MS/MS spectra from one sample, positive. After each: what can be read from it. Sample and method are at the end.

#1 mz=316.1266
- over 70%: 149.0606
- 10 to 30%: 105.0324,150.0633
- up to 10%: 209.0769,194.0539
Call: Tentative composition C18H19O5+. What was isolated is the M+1 isotope of that ion. Estimated probability 0.75. RT 2.4 min.

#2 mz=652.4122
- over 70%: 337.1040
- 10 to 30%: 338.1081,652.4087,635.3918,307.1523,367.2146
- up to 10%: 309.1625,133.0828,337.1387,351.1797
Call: Tentative composition C28H62NO15+. The call may need more than this one scan. RT 3.1 min.

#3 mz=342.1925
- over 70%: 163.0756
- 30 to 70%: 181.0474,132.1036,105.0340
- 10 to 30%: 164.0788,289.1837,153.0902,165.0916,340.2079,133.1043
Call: Tentative composition C17H28NO6+. Much of the strong signal is not assigned to this ion. RT 3.4 min.

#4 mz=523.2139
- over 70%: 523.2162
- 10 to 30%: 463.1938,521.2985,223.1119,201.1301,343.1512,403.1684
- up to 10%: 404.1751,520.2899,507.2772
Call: Mass differences fit C2H4O2 to 463.1938, C6H12O6 to 343.1512. No confident formula. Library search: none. RT 4.5 min.

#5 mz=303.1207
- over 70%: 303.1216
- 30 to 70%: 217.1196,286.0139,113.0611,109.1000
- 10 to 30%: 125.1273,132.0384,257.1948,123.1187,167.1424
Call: Tentative composition C15H20NaO5+. Much of the strong signal is not assigned to this ion. RT 5.2 min.

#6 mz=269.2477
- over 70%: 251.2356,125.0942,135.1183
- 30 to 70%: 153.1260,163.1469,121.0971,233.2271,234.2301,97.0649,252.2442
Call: Tentatively the lipid FA 17:1 (C17H32O2, [M+H]+). Much of the strong signal is not assigned to this ion. RT 7.5 min.

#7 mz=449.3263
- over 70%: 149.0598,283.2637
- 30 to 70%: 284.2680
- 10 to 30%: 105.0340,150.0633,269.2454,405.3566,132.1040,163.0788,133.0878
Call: Tentative composition C27H45O5+. Estimated probability 0.84. RT 8.8 min.
Peak assignments: 283.2637 = C18H35O2+; 149.0598 = C9H9O2+; 105.0340 = C7H5O+

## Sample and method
Organism or sample type: Homo sapiens
MS platform: maXis
Preparation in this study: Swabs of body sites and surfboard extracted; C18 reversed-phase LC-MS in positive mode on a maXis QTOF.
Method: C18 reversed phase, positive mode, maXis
Material: skin swab: Nose
Dataset: Surferbiome Ireland
